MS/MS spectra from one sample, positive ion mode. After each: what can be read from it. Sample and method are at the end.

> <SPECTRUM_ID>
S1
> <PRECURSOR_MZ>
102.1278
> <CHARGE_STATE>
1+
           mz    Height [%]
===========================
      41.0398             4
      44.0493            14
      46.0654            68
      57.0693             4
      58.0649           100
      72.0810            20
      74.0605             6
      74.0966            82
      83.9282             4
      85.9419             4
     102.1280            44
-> [M+H]+ of C6H15N, probably Triethylamine, CCN(CC)CC. Class: Organonitrogen compounds.
Ranked candidates for C6H15N [M+H]+: 0.80 Triethylamine, CCN(CC)CC | 0.20 something else
Annotated peaks: 44.0493 C2H6N+ (loss of C4H10) | 46.0654 C2H8N+ (loss of C4H8) | 57.0693 C4H9+ (loss of C2H7N) | 58.0649 C3H8N+ (loss of C3H8) | 72.0810 C4H10N+ (loss of C2H6) | 74.0966 C4H12N+ (loss of C2H4) | 102.1280 C6H16N+ (precursor)

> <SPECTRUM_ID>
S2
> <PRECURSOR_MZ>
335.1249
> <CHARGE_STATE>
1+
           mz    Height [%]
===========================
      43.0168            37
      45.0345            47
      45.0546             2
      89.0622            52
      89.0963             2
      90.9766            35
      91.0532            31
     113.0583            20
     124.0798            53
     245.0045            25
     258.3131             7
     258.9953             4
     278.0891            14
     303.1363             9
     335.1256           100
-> Low-mass fragments fit 91.0532 C7H7+, 43.0168 C2H3O+. Often a marker: 91.0532 (benzyl or tropylium); isomers are possible.

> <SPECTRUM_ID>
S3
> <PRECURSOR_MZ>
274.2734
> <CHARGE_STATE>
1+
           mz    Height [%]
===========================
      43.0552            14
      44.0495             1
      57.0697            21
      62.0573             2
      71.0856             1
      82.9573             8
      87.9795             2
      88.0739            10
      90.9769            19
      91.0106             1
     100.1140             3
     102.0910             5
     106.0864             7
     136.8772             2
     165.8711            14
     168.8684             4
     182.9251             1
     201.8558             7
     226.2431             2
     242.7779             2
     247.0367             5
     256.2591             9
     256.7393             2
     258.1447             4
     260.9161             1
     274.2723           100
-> Tentatively Lauryldiethanolamine, CCCCCCCCCCCCN(CCO)CCO or a related isomer (C16H35NO2, [M+H]+).

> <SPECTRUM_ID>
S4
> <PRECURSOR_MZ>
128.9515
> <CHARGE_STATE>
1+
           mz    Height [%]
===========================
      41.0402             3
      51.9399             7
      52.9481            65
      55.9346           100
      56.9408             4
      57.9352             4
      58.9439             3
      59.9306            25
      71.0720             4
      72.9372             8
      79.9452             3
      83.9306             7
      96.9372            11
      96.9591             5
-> Reads as inorganic or metal-containing ion.

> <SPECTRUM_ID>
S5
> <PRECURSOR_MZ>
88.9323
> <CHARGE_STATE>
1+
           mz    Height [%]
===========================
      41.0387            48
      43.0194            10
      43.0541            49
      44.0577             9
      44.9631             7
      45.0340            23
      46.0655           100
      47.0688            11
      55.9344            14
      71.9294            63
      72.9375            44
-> Probably not a sample metabolite as such: iron adduct ion, FeHO2+.

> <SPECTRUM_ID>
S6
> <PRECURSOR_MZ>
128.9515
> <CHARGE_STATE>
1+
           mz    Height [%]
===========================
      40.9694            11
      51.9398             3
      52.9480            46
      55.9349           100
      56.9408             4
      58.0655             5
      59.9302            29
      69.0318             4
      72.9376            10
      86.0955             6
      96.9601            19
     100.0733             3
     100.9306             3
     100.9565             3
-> Reads as inorganic or metal-containing ion.

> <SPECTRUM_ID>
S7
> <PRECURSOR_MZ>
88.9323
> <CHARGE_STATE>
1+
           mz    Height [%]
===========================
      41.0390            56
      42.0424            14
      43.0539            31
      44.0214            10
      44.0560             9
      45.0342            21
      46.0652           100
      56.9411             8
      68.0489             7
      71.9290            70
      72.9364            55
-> Probably not a sample metabolite as such: iron adduct ion, FeHO2+.

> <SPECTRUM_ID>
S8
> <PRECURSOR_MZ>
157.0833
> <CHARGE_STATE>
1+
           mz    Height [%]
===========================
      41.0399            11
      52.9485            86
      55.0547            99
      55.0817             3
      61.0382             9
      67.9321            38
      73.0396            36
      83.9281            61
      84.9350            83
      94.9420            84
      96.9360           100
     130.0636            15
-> Unassigned.

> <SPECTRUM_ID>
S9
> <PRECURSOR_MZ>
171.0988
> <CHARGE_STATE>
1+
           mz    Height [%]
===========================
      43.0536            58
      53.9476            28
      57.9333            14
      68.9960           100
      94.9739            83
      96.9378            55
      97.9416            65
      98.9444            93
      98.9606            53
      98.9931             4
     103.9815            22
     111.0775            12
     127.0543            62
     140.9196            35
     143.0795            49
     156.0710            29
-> Mass differences fit C2H4O2 to 111.0775. Low-mass fragments fit 43.0536 C3H7+.

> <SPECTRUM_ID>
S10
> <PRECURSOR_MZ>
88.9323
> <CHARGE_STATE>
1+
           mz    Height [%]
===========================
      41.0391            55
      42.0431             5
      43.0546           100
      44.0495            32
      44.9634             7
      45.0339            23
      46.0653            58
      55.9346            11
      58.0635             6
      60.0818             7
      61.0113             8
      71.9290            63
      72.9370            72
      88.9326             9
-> Probably not a sample metabolite as such: iron adduct ion, FeHO2+.

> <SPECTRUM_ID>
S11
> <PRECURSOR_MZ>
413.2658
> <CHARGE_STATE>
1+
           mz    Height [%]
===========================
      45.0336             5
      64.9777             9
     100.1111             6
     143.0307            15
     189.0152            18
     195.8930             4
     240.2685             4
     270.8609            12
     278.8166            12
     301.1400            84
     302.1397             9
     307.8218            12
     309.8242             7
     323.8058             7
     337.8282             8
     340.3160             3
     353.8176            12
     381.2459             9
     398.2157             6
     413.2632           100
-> Tentatively Dioctyl Phthalate, CCCCCCCCOC(=O)c1ccccc1C(=O)OCCCCCCCC or a related isomer (C24H38O4, [M+Na]+). Class: Benzene and substituted derivatives.
Ranked candidates for C24H38O4 [M+Na]+: 0.58 Dioctyl Phthalate, CCCCCCCCOC(=O)c1ccccc1C(=O)OCCCCCCCC | 0.09 Diisooctyl phthalate, CC(C)CCCCCOC(=O)c1ccccc1C(=O)OCCCCCC(C)C | 0.04 CCCCCCC(C)OC(=O)c1ccccc1C(=O)OC(C)CCCCCC | 0.29 something else
Annotated peaks: 45.0336 C2H5O+ | 143.0307 C4H8NaO4+ | 189.0152 C8H6NaO4+ | 301.1400 C16H22NaO4+ | 413.2632 C24H38NaO4+ (precursor)

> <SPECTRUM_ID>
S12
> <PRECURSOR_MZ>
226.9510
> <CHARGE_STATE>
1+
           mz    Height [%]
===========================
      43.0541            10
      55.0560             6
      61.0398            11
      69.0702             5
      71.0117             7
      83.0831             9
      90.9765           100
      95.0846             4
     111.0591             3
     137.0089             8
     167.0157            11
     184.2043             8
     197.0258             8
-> No confident match or formula.

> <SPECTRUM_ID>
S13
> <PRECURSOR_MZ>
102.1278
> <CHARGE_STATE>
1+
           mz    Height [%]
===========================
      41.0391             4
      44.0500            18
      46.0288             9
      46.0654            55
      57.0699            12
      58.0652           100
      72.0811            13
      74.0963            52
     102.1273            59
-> [M+H]+ of C6H15N, probably Triethylamine, CCN(CC)CC. Class: Organonitrogen compounds.
Ranked candidates for C6H15N [M+H]+: 0.80 Triethylamine, CCN(CC)CC | 0.20 something else
Annotated peaks: 44.0500 C2H6N+ (loss of C4H10) | 46.0654 C2H8N+ (loss of C4H8) | 57.0699 C4H9+ (loss of C2H7N) | 58.0652 C3H8N+ (loss of C3H8) | 72.0811 C4H10N+ (loss of C2H6) | 74.0963 C4H12N+ (loss of C2H4) | 102.1273 C6H16N+ (precursor)

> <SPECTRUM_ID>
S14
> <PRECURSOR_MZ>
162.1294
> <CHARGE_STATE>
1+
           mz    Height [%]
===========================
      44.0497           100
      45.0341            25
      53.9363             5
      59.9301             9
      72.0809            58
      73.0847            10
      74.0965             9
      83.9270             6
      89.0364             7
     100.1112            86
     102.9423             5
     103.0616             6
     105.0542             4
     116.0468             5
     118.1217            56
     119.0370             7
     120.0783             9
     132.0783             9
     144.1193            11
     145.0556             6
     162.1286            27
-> Mass differences fit H2O to 144.1193. Low-mass fragments fit 100.1112 C6H14N+, 74.0965 C4H12N+, 72.0809 C4H10N+, 44.0497 C2H6N+.

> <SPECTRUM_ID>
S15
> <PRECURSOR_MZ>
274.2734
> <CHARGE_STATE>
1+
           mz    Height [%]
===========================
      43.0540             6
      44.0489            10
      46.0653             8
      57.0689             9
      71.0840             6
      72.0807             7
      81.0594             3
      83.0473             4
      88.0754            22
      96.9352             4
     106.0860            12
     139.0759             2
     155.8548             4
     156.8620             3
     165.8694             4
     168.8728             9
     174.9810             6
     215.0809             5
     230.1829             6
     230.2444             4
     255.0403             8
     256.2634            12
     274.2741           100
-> Tentatively Lauryldiethanolamine, CCCCCCCCCCCCN(CCO)CCO or a related isomer (C16H35NO2, [M+H]+).
Ranked candidates: 0.39 Lauryldiethanolamine, CCCCCCCCCCCCN(CCO)CCO as [M+H]+ | 0.08 Palmitic acid, CCCCCCCCCCCCCCCC(=O)O as [M+NH4]+ | 0.53 something else
Annotated peaks: 43.0540 C3H7+ | 44.0489 C2H6N+ | 46.0653 C2H8N+ | 57.0689 C4H9+ | 72.0807 C4H10N+ | 88.0754 C4H10NO+ | 106.0860 C4H12NO2+ | 256.2634 C16H34NO+ (loss of H2O) | 274.2741 C16H36NO2+ (precursor)

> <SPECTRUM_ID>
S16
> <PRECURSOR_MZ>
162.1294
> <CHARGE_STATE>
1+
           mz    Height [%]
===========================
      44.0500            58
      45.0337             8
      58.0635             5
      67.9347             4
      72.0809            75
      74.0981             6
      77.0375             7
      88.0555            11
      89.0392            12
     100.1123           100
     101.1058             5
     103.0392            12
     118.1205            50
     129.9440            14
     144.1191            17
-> Mass differences fit H2O to 144.1191. Low-mass fragments fit 100.1123 C6H14N+, 89.0392 C7H5+, 72.0809 C4H10N+, 44.0500 C2H6N+.

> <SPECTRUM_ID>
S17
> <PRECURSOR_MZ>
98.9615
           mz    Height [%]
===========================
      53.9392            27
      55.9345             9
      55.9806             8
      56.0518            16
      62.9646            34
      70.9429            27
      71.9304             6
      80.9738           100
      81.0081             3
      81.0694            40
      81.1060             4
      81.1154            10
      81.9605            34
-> Mass differences fit CH3NO to 53.9392.

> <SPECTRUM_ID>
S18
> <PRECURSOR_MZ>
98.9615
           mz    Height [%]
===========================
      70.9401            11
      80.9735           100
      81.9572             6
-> Reads as inorganic or metal-containing ion.

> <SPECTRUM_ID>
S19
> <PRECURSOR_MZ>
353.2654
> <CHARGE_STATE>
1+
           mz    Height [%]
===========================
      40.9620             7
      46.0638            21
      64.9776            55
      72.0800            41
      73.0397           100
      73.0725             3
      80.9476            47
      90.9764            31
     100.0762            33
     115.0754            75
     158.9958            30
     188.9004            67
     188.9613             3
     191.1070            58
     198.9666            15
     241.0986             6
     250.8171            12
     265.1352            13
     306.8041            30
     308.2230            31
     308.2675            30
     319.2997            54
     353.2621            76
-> Low-mass fragments fit 115.0754 C6H11O2+, 100.0762 C5H10NO+, 73.0397 C2H5N2O+, 72.0800 C4H10N+.

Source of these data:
Organism: Homo sapiens
Instrument: 6545 Q-TOF LC/MS
Study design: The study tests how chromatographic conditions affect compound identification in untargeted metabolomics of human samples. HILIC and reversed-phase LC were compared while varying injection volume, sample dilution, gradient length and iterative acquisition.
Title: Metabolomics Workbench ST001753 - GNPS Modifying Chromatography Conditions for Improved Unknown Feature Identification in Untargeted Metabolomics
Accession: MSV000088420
